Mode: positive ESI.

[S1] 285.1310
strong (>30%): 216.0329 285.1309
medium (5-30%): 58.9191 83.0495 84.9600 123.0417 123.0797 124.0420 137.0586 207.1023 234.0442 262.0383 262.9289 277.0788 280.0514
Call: Ion formula probably C12H22NaO6+. This ion alone may not settle the call. Eluted at 2.9 min.

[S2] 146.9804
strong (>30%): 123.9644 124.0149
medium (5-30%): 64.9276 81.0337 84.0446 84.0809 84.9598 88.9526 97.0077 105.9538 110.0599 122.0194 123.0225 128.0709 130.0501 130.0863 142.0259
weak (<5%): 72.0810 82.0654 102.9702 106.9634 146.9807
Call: Formula: undetermined. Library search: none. Eluted at 2.8 min.

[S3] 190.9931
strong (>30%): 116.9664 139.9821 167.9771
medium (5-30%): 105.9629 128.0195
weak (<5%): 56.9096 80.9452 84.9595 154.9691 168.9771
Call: Reads as inorganic or metal-containing ion. (p = 0.80). Eluted at 2.8 min.

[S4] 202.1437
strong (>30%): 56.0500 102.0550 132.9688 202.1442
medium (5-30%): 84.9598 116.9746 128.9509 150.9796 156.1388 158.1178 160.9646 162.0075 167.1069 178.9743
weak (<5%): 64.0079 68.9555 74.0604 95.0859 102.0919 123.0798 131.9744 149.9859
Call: Ion C10H20NO3+, likely [M+H]+ of C10H19NO3; structure open. Likely class: Carboxylic acids and derivatives. (p = 0.85). Eluted at 2.8 min.
Candidates for C10H19NO3 [M+H]+, with the chance of each: N-(5-Methyl-3-oxohexyl)alanine, CC(C)CC(=O)CCNC(C)C(=O)O, p=0.38; 2-(cyclohexylamino)-3-hydroxybutanoic acid, CC(O)C(NC1CCCCC1)C(=O)O, p=0.20; something else, p=0.42
Fragment ions: m/z 202.1442 precursor; m/z 167.1069 C10H15O2+ (loss of H2O + NH3); m/z 158.1178 C8H16NO2+ (loss of C2H4O); m/z 156.1388 C9H18NO+ (loss of CH2O2); m/z 123.0798 C8H11O+ (loss of C2H9NO2); m/z 102.0919 C5H12NO+; m/z 102.0550 C4H8NO2+; m/z 74.0604 C3H8NO+; m/z 56.0500 C3H6N+

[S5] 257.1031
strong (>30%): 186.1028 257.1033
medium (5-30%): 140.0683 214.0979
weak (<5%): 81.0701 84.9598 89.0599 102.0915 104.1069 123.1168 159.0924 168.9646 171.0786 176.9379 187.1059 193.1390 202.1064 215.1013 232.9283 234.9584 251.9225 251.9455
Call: [M+H]+ of C13H12N4O2, probably Lumiflavin, Cc1cc2nc3c(O)nc(=O)nc-3n(C)c2cc1C. Likely class: Pteridines and derivatives. (p = 0.80). Eluted at 2.8 min.
Candidates for C13H12N4O2 [M+H]+, with the chance of each: Lumiflavin, Cc1cc2nc3c(O)nc(=O)nc-3n(C)c2cc1C, p=0.80; something else, p=0.20
Fragment ions: m/z 257.1033 precursor; m/z 214.0979 C12H12N3O+ (loss of HNCO); m/z 186.1028 C11H12N3+ (loss of C2HNO2); m/z 140.0683 C5H8N4O+•

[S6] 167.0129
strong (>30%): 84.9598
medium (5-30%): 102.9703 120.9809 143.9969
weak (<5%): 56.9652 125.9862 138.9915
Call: Reads as inorganic or metal-containing ion. (p = 0.80). Eluted at 2.8 min.

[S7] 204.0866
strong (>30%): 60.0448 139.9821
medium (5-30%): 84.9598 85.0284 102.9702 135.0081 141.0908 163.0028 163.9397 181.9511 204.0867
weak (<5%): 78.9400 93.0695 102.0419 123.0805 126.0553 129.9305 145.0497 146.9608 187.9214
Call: Ion formula probably C8H14NO5+. A better scan would help confirm this. (p = 0.80). Eluted at 2.8 min.
Fragment ions: m/z 204.0867 precursor; m/z 145.0497 C6H9O4+ (loss of C2H5NO); m/z 85.0284 C4H5O2+; m/z 60.0448 C2H6NO+

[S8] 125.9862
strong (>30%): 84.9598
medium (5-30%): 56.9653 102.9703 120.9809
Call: Reads as calcium adduct ion (CaC3H4NO2+). (p = 0.65). Eluted at 2.8 min.
